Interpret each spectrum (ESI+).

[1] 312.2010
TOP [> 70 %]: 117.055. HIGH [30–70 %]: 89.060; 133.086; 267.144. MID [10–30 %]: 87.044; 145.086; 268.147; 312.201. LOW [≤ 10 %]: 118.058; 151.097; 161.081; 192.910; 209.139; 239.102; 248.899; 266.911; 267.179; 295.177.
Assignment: Likely formula C13H26O7 ([M+NH4]+, ion C13H30NO7+). Eluted at 3.4 min.
Candidates for C13H26O7 [M+NH4]+, with the chance of each: CCOCCOCCOCCOCCOCC(=O)OC: 8% | CCOC(=O)CCOCCOCCOCCOCCO: 7% | not listed: 85%
Fragment ions: 87.044: C4H7O2+ | 89.060: C4H9O2+ | 117.055: C5H9O3+ | 133.086: C6H13O3+ | 145.086: C7H13O3+ | 151.097: C6H15O4+ | 161.081: C7H13O4+ | 267.144: C11H23O7+ | 312.201: C13H30NO7+ (precursor)

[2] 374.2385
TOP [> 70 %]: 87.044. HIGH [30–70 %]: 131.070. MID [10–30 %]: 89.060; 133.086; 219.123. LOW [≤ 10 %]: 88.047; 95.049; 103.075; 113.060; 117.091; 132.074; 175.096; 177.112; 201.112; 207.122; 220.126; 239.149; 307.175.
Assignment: Best ion formula, uncertain: C15H36NO9+. Eluted at 3.5 min.
Candidates for C15H32O9 [M+NH4]+, with the chance of each: COC(O)COCCOCCOCCOCCOCCOCCO: 41% | not listed: 59%
Fragment ions: 87.044: C4H7O2+ | 89.060: C4H9O2+ | 113.060: C6H9O2+ | 131.070: C6H11O3+ | 133.086: C6H13O3+ | 175.096: C8H15O4+ | 239.149: C10H23O6+ | 307.175: C14H27O7+

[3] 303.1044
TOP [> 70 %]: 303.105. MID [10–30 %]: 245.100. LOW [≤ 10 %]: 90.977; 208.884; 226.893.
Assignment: Best ion formula, uncertain: C11H20NaO8+. Eluted at 3.5 min.

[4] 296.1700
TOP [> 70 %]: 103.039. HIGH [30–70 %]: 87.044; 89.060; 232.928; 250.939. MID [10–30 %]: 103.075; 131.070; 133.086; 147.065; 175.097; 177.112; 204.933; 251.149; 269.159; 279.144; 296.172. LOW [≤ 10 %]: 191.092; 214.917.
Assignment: [M+NH4]+ of C12H22O7; best candidate, uncertain: 1,4,7,10,13,16-hexaoxacyclooctadecan-2-one, O=C1COCCOCCOCCOCCOCCO1. Eluted at 3.6 min.
Candidates for C12H22O7 [M+NH4]+, with the chance of each: 1,4,7,10,13,16-hexaoxacyclooctadecan-2-one, O=C1COCCOCCOCCOCCOCCO1: 63% | not listed: 37%
Fragment ions: 87.044: C4H7O2+ | 89.060: C4H9O2+ | 103.039: C4H7O3+ | 103.075: C5H11O2+ | 131.070: C6H11O3+ | 133.086: C6H13O3+ | 147.065: C6H11O4+ | 175.097: C8H15O4+ | 177.112: C8H17O4+ | 191.092: C8H15O5+ | 251.149: C11H23O6+ | 269.159: C11H25O7+ | 279.144: C12H23O7+ | 296.172: C12H26NO7+ (precursor)

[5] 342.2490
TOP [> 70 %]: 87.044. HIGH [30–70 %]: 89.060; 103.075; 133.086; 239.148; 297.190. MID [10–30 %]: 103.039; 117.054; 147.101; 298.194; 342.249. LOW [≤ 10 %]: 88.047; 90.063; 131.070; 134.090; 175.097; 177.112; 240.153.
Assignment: Likely formula C15H32O7 ([M+NH4]+, ion C15H36NO7+). Eluted at 3.6 min.
Fragment ions: 87.044: C4H7O2+ | 89.060: C4H9O2+ | 103.039: C4H7O3+ | 103.075: C5H11O2+ | 117.054: C5H9O3+ | 131.070: C6H11O3+ | 133.086: C6H13O3+ | 147.101: C7H15O3+ | 175.097: C8H15O4+ | 177.112: C8H17O4+ | 239.148: C10H23O6+ | 297.190: C13H29O7+ | 342.249: C15H36NO7+ (precursor)

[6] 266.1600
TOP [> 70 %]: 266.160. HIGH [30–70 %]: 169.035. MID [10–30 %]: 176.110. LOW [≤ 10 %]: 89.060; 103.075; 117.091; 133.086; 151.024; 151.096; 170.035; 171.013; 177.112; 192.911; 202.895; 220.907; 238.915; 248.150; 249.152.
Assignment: Best ion formula, uncertain: C11H24NO6+. This ion alone may not settle the call. Eluted at 3.7 min.

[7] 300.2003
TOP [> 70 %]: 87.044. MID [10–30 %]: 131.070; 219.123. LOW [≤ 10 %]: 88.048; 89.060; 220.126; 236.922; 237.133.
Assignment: [M+NH4]+ of C12H26O7; best candidate, uncertain: Hexaethylene glycol, OCCOCCOCCOCCOCCOCCO. Eluted at 3.7 min.
Candidates for C12H26O7 [M+NH4]+, with the chance of each: Hexaethylene glycol, OCCOCCOCCOCCOCCOCCO: 61% | not listed: 39%
Fragment ions: 87.044: C4H7O2+ | 131.070: C6H11O3+ | 219.123: C10H19O5+ | 237.133: C10H21O6+

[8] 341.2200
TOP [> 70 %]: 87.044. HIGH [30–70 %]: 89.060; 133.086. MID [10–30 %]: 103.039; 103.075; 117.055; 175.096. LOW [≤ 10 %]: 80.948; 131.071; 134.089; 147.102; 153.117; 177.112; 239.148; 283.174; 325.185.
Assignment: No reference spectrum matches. No confident formula. Low-mass fragments fit 133.086 C6H13O3+, 117.055 C5H9O3+, 103.075 C5H11O2+, 103.039 C4H7O3+, 89.060 C4H9O2+, 87.044 C4H7O2+. Eluted at 3.7 min.

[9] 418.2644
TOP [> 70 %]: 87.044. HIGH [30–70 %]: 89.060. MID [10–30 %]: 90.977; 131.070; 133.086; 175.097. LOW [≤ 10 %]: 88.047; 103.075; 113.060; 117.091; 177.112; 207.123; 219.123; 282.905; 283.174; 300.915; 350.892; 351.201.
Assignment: [M+NH4]+ of C17H36O10; a weak lead is COC(O)COCCOCCOCCOCCOCCOCCOCCO or something close to it. Eluted at 3.8 min.
Candidates for C17H36O10 [M+NH4]+, with the chance of each: COC(O)COCCOCCOCCOCCOCCOCCOCCO: 17% | not listed: 83%
Fragment ions: 87.044: C4H7O2+ | 89.060: C4H9O2+ | 113.060: C6H9O2+ | 131.070: C6H11O3+ | 133.086: C6H13O3+ | 175.097: C8H15O4+ | 283.174: C12H27O7+

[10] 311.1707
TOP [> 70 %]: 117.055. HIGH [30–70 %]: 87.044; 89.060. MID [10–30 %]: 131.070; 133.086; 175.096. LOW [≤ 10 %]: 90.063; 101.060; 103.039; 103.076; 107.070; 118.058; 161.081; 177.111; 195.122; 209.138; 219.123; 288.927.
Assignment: [M+H]+ of C13H26O8; best candidate, uncertain: COC(=O)COCCOCCOCCOCCOCCO. Likely class: Carboxylic acids and derivatives. Eluted at 3.8 min.
Candidates for C13H26O8 [M+H]+, with the chance of each: COC(=O)COCCOCCOCCOCCOCCO: 61% | not listed: 39%
Fragment ions: 87.044: C4H7O2+ | 89.060: C4H9O2+ | 103.039: C4H7O3+ | 103.076: C5H11O2+ | 117.055: C5H9O3+ | 131.070: C6H11O3+ | 133.086: C6H13O3+ | 175.096: C8H15O4+ | 177.111: C8H17O4+ | 195.122: C8H19O5+ | 219.123: C10H19O5+

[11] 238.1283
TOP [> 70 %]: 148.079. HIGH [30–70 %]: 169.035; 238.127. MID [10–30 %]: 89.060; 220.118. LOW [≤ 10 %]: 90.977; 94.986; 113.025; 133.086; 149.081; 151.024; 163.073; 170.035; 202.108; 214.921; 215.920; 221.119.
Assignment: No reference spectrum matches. No confident formula. Neutral losses: H2O to 220.118. Low-mass fragments fit 89.060 C4H9O2+. Eluted at 3.8 min.

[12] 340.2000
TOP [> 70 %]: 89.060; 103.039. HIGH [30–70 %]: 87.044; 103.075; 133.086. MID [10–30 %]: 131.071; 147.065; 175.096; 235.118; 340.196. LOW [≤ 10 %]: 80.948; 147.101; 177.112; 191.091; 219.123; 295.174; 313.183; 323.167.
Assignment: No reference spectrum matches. No confident formula. Low-mass fragments fit 133.086 C6H13O3+, 131.071 C6H11O3+, 103.075 C5H11O2+, 103.039 C4H7O3+, 89.060 C4H9O2+, 87.044 C4H7O2+. Eluted at 3.9 min.

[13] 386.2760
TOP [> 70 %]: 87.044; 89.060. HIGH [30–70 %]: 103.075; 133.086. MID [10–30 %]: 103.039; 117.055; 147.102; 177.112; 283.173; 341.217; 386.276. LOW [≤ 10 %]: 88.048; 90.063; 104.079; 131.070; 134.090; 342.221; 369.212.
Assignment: Best ion formula, uncertain: C17H40NO8+. Eluted at 4.0 min.
Fragment ions: 87.044: C4H7O2+ | 89.060: C4H9O2+ | 103.039: C4H7O3+ | 103.075: C5H11O2+ | 117.055: C5H9O3+ | 131.070: C6H11O3+ | 133.086: C6H13O3+ | 147.102: C7H15O3+ | 177.112: C8H17O4+ | 341.217: C15H33O8+ | 386.276: C17H40NO8+ (precursor)

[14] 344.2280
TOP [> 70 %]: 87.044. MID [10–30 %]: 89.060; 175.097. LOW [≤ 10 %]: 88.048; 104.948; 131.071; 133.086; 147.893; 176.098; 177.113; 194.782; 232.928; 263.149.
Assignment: Likely heptaethylene glycol, OCCOCCOCCOCCOCCOCCOCCO (C14H30O8, [M+NH4]+). Likely class: Organooxygen compounds. Eluted at 4.0 min.
Candidates for C14H30O8 [M+NH4]+, with the chance of each: heptaethylene glycol, OCCOCCOCCOCCOCCOCCOCCO: 83% | not listed: 17%
Fragment ions: 87.044: C4H7O2+ | 89.060: C4H9O2+ | 131.071: C6H11O3+ | 133.086: C6H13O3+ | 175.097: C8H15O4+ | 263.149: C12H23O6+

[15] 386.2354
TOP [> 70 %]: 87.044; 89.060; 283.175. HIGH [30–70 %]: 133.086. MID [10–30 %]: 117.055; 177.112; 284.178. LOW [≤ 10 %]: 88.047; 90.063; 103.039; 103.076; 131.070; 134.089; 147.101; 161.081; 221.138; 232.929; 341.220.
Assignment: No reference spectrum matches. No confident formula. Low-mass fragments fit 133.086 C6H13O3+, 131.070 C6H11O3+, 117.055 C5H9O3+, 103.076 C5H11O2+, 103.039 C4H7O3+, 89.060 C4H9O2+, 87.044 C4H7O2+. Eluted at 4.0 min.

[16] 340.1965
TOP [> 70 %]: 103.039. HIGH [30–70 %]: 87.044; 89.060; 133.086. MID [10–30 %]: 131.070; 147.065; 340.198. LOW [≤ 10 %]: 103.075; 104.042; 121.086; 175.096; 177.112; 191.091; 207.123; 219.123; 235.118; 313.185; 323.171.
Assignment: [M+NH4]+ of C14H26O8; best candidate, uncertain: 1,4,7,10,13,16,19-heptaoxacyclohenicosan-2-one, O=C1COCCOCCOCCOCCOCCOCCO1. Eluted at 4.1 min.
Candidates for C14H26O8 [M+NH4]+, with the chance of each: 1,4,7,10,13,16,19-heptaoxacyclohenicosan-2-one, O=C1COCCOCCOCCOCCOCCOCCO1: 64% | not listed: 36%
Fragment ions: 87.044: C4H7O2+ | 89.060: C4H9O2+ | 103.039: C4H7O3+ | 103.075: C5H11O2+ | 121.086: C5H13O3+ | 131.070: C6H11O3+ | 133.086: C6H13O3+ | 147.065: C6H11O4+ | 175.096: C8H15O4+ | 191.091: C8H15O5+ | 207.123: C9H19O5+ | 219.123: C10H19O5+ | 235.118: C10H19O6+ | 313.185: C13H29O8+ | 323.171: C14H27O8+ | 340.198: C14H30NO8+ (precursor)

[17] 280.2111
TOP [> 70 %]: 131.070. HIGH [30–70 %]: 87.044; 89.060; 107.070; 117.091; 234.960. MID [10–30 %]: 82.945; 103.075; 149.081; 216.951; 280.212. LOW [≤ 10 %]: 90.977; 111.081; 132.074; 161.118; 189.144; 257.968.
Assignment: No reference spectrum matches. Ranked ion formulas (unconfirmed): C13H30NO5+ 0.45. Low-mass fragments fit 161.118 C8H17O3+, 117.091 C6H13O2+, 107.070 C4H11O3+, 103.075 C5H11O2+, 89.060 C4H9O2+. Eluted at 4.1 min.

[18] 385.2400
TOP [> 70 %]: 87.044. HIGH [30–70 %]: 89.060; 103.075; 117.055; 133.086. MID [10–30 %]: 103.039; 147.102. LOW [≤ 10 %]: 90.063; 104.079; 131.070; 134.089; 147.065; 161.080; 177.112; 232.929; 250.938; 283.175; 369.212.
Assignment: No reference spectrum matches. No confident formula. Low-mass fragments fit 147.102 C7H15O3+, 133.086 C6H13O3+, 117.055 C5H9O3+, 103.075 C5H11O2+, 103.039 C4H7O3+, 89.060 C4H9O2+, 87.044 C4H7O2+. Eluted at 4.2 min.

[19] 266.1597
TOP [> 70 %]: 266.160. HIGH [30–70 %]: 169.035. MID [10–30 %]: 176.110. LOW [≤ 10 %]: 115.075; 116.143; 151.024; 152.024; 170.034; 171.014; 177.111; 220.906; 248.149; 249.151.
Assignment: Best ion formula, uncertain: C11H24NO6+. This ion alone may not settle the call. Eluted at 4.3 min.

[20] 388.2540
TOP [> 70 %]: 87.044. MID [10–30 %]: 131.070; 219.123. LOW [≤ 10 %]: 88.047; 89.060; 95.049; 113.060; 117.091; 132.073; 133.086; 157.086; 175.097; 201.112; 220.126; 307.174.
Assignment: [M+NH4]+ of C16H34O9; best candidate, uncertain: Octaethylene glycol, OCCOCCOCCOCCOCCOCCOCCOCCO. Likely class: Organooxygen compounds. Eluted at 4.3 min.
Candidates for C16H34O9 [M+NH4]+, with the chance of each: Octaethylene glycol, OCCOCCOCCOCCOCCOCCOCCOCCO: 66% | not listed: 34%
Fragment ions: 87.044: C4H7O2+ | 89.060: C4H9O2+ | 113.060: C6H9O2+ | 131.070: C6H11O3+ | 175.097: C8H15O4+ | 307.174: C14H27O7+

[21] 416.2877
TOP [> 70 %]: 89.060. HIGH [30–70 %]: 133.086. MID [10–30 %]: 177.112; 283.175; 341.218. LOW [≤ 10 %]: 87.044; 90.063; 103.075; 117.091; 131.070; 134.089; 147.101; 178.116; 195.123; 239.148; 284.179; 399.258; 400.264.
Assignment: Likely formula C18H38O9 ([M+NH4]+, ion C18H42NO9+). Likely class: Organooxygen compounds. Eluted at 4.4 min.
Candidates for C18H38O9 [M+NH4]+, with the chance of each: 3,6,9,12,15,18,21,24-octaoxahexacosan-1-ol, CCOCCOCCOCCOCCOCCOCCOCCOCCO: 41% | not listed: 59%
Fragment ions: 87.044: C4H7O2+ | 89.060: C4H9O2+ | 103.075: C5H11O2+ | 117.091: C6H13O2+ | 133.086: C6H13O3+ | 147.101: C7H15O3+ | 177.112: C8H17O4+ | 195.123: C8H19O5+ | 239.148: C10H23O6+ | 283.175: C12H27O7+ | 341.218: C15H33O8+ | 399.258: C18H39O9+

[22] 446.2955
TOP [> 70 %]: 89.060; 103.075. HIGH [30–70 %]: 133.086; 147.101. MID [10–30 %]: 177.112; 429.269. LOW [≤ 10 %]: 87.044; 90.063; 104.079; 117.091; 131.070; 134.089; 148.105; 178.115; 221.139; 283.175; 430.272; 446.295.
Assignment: Likely nonaethylene glycol monomethyl ether, COCCOCCOCCOCCOCCOCCOCCOCCOCCO (C19H40O10, [M+NH4]+). Likely class: Organooxygen compounds. Eluted at 4.4 min.
Candidates for C19H40O10 [M+NH4]+, with the chance of each: nonaethylene glycol monomethyl ether, COCCOCCOCCOCCOCCOCCOCCOCCOCCO: 73% | not listed: 27%
Fragment ions: 87.044: C4H7O2+ | 89.060: C4H9O2+ | 103.075: C5H11O2+ | 133.086: C6H13O3+ | 147.101: C7H15O3+ | 177.112: C8H17O4+ | 429.269: C19H41O10+ | 446.295: C19H44NO10+ (precursor)

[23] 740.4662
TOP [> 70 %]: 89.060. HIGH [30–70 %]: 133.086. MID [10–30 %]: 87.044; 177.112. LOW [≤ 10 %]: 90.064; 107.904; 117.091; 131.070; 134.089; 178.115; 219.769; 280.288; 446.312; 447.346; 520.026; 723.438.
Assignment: Likely HO-PEG16-OH, OCCOCCOCCOCCOCCOCCOCCOCCOCCOCCOCCOCCOCCOCCOCCOCCO (C32H66O17, [M+NH4]+). Likely class: Organooxygen compounds. Eluted at 4.5 min.
Candidates for C32H66O17 [M+NH4]+, with the chance of each: HO-PEG16-OH, OCCOCCOCCOCCOCCOCCOCCOCCOCCOCCOCCOCCOCCOCCOCCOCCO: 84% | not listed: 16%
Fragment ions: 87.044: C4H7O2+ | 89.060: C4H9O2+ | 131.070: C6H11O3+ | 133.086: C6H13O3+ | 177.112: C8H17O4+

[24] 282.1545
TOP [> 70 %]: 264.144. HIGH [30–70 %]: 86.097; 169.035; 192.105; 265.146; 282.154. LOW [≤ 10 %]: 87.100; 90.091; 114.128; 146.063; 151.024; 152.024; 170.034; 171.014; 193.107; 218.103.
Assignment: Best ion formula, uncertain: C11H24NO7+. Eluted at 4.5 min.
Candidates for C11H23NO7 [M+H]+, with the chance of each: 5-(2,3,4,5,6-pentahydroxyhexylamino)pentanoic acid, O=C(O)CCCCNCC(O)C(O)C(O)C(O)CO: 5% | CC(C)C(CO)NC(=O)C(O)C(O)C(O)C(O)CO: 5% | N-butyl-2,3,4,5,6,7-hexahydroxyheptanamide, CCCCNC(=O)C(O)C(O)C(O)C(O)C(O)CO: 4% | not listed: 86%
Fragment ions: 86.097: C5H12N+ | 151.024: C4H7O6+ | 169.035: C4H9O7+ | 264.144: C11H22NO6+ | 282.154: C11H24NO7+ (precursor)

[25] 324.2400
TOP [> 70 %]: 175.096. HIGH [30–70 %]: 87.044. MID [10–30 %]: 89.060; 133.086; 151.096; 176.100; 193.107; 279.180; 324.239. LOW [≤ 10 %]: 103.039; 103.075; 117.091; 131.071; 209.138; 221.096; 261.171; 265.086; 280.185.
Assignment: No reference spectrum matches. No confident formula. Low-mass fragments fit 103.075 C5H11O2+, 89.060 C4H9O2+, 87.044 C4H7O2+. Eluted at 4.5 min.

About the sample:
MS platform: Q Exactive
This injection: method: positive mode; run type: blank
Title: Marine DOM Hawaii K-Bay Survey
MassIVE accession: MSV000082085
